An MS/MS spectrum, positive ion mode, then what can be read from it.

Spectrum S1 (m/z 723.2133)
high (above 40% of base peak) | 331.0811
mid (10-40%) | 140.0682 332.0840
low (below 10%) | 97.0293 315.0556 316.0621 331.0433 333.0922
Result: Tentative composition C33H39O18+. Class: Flavonoids. (p = 0.79). Retention 215 s.
Annotated peaks: 97.0293 C5H5O2+ | 331.0811 C17H15O7+

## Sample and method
Organism: Zea mays with Bacillus subtilis
Acquired on: Q-Exactive
Preparation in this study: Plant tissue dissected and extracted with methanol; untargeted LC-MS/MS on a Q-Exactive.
Sample metadata: material: corn plant tissue; extract: methanol; treatment: Bacillus subtilis inoculation
Study: Corn-Bacillus Interaction V
Repository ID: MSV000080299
